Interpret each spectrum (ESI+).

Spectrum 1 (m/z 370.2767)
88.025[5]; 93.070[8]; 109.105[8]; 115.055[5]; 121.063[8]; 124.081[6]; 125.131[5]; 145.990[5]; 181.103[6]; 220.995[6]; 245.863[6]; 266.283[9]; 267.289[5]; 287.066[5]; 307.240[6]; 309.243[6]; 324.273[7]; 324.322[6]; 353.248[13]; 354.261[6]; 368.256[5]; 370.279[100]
Low-mass fragments fit 125.131 C9H17+, 93.070 C7H9+. RT 371 s.

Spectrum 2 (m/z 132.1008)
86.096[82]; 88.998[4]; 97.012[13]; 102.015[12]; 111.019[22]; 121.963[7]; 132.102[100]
Neutral losses: CH2O2 to 86.096. Low-mass fragments fit 86.096 C5H12N+. RT 417 s.

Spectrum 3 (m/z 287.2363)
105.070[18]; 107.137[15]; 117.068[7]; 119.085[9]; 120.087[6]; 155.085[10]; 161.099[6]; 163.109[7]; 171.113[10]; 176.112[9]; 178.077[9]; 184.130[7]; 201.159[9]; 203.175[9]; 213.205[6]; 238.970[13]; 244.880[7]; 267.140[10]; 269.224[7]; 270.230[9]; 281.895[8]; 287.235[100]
Ion formula C20H31O+; adduct and structure open. RT 420 s.

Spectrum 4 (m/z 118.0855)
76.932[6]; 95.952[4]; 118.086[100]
Tentative composition C5H12NO2+. A better scan would help confirm this. RT 370 s.

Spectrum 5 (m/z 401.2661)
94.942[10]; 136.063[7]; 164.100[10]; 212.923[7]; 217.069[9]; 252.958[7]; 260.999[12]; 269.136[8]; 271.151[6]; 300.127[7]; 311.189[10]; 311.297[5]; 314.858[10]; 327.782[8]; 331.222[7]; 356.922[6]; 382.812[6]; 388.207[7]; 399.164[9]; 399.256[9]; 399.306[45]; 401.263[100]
Tentative composition C23H38NaO4+. This ion alone may not settle the call. RT 370 s.

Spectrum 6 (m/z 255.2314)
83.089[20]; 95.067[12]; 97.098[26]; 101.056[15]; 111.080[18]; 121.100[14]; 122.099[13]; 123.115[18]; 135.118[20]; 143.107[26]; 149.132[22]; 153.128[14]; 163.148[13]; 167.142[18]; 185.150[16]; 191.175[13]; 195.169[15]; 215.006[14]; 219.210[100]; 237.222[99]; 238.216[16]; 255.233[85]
Neutral losses: 2 H2O to 219.210. Low-mass fragments fit 111.080 C7H11O+. RT 399 s.

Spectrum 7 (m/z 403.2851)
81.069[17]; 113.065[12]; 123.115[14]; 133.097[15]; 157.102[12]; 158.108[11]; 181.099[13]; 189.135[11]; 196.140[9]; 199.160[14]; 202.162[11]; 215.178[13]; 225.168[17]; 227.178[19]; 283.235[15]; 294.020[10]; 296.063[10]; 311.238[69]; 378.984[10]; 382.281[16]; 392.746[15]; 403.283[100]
Low-mass fragments fit 81.069 C6H9+. RT 365 s.

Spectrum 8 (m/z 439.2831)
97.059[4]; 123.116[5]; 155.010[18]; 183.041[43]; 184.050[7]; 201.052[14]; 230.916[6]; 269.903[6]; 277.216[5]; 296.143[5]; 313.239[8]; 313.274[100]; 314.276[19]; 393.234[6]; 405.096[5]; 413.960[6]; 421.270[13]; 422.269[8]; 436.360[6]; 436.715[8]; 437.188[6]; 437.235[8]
Tentative composition C21H44O7P+. A better scan would help confirm this. Confidence 0.52. RT 365 s.
Possible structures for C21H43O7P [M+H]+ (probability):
- CCCCCCCCCCCCCCCC(=O)OCC(O)COP(=O)(O)OCC (0.30)
- CCCCCCCCCCCCCCCC(=O)OCC(O)COP(=O)(OC)OC (0.03)
- something else (0.67)
Peak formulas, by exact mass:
- 421.270: C21H42O6P+ loss of H2O
- 313.274: C19H37O3+
- 277.216: C18H29O2+
- 201.052: C5H14O6P+
- 183.041: C5H12O5P+
- 155.010: C3H8O5P+
- 123.116: C9H15+

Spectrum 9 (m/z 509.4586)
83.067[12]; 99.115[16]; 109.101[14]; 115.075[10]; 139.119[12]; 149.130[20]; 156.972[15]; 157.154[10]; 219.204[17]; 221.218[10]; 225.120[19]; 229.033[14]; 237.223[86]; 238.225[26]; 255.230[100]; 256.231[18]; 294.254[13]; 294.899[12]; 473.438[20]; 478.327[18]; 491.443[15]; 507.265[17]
Neutral losses: 2 H2O to 473.438. Low-mass fragments fit 115.075 C6H11O2+, 109.101 C8H13+. RT 400 s.

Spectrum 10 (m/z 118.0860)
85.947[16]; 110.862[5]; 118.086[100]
Tentative composition C5H12NO2+. A better scan would help confirm this. RT 371 s.

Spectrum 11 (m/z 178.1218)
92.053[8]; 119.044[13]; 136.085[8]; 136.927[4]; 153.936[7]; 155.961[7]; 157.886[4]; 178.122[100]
Tentative composition C11H16NO+. A better scan would help confirm this. RT 429 s.

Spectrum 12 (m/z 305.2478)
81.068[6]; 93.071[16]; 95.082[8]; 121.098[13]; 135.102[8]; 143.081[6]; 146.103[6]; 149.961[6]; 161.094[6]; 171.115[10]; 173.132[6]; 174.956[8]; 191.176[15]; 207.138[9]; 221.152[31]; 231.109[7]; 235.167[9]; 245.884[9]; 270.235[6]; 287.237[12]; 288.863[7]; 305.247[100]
A weak lead: FA 20:4, C20H32O2, [M+H]+. RT 416 s.

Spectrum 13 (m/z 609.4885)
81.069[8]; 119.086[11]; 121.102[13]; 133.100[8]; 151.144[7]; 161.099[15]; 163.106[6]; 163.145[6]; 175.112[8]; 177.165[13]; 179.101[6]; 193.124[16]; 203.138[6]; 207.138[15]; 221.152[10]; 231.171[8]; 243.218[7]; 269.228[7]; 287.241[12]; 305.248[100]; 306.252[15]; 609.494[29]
Tentative composition C40H65O4+. Confidence 0.78. RT 420 s.
Peak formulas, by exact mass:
- 305.248: C20H33O2+
- 207.138: C13H19O2+
- 133.100: C10H13+
- 119.086: C9H11+
- 81.069: C6H9+

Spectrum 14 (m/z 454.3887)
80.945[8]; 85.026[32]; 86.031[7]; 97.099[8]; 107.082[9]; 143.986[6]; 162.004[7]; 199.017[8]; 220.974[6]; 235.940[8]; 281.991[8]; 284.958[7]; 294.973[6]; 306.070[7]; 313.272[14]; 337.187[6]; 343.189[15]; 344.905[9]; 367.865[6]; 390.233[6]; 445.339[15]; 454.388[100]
Tentative composition C27H52NO4+. A better scan would help confirm this. RT 368 s.

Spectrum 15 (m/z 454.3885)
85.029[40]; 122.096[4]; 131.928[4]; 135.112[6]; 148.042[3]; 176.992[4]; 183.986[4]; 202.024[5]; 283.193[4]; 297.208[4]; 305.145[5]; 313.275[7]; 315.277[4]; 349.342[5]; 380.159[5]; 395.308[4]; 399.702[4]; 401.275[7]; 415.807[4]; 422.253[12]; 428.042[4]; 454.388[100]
Tentative composition C27H52NO4+. RT 365 s.

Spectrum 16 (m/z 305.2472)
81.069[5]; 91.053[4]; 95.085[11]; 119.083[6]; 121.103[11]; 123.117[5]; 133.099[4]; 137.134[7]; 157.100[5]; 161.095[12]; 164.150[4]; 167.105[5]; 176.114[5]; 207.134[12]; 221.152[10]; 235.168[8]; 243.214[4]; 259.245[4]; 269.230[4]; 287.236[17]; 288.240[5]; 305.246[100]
A weak lead: FA 20:4, C20H32O2, [M+H]+. RT 417 s.

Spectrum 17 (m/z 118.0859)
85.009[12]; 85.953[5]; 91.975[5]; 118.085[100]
Tentative composition C5H12NO2+. RT 402 s.

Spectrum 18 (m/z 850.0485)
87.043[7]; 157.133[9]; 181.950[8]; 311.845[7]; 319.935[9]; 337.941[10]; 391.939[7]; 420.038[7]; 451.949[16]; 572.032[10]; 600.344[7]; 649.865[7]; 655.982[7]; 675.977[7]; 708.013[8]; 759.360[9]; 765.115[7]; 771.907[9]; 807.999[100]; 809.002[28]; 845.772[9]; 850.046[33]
Neutral losses: C3H6 to 807.999. Low-mass fragments fit 157.133 C8H17N2O+. RT 432 s.

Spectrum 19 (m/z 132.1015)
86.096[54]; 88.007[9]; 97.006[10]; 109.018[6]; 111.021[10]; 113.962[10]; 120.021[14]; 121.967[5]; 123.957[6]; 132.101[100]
Ion C6H14NO2+, likely [M+H]+ of C6H13NO2; structure open. RT 416 s.

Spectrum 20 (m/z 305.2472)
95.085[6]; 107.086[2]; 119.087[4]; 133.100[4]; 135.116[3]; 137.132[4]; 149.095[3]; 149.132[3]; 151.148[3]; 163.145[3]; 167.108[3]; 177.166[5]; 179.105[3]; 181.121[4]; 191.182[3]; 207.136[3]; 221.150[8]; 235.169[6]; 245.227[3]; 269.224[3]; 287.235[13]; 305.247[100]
Likely the lipid FA 20:4 (C20H32O2, [M+H]+). Confidence 0.76. RT 419 s.
Peak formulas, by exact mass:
- 305.247: C20H33O2+ (precursor)
- 287.235: C20H31O+ loss of H2O
- 269.224: C20H29+ loss of 2 H2O
- 235.169: C15H23O2+ loss of C5H10
- 207.136: C13H19O2+ loss of C7H14
- 181.121: C11H17O2+
- 179.105: C11H15O2+
- 151.148: C11H19+
- 149.132: C11H17+
- 149.095: C10H13O+
- 137.132: C10H17+
- 135.116: C10H15+
- 133.100: C10H13+
- 107.086: C8H11+
- 95.085: C7H11+

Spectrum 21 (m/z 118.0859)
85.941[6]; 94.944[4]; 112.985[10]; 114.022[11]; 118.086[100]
Ion formula C5H12NO2+; adduct and structure open. RT 368 s.

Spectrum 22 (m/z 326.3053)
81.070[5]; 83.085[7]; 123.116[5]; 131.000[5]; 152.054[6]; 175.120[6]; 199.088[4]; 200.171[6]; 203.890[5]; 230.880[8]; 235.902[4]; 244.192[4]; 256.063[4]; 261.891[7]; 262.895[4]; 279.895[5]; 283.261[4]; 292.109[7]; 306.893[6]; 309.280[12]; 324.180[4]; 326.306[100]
Low-mass fragments fit 123.116 C9H15+, 83.085 C6H11+, 81.070 C6H9+. RT 371 s.

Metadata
Organism: Mus musculus
Mass spectrometer: Bruker impact HD (Q-TOF)
Preparation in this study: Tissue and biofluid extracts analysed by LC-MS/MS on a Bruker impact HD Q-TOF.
Time: embryonic day 17.5
Dataset: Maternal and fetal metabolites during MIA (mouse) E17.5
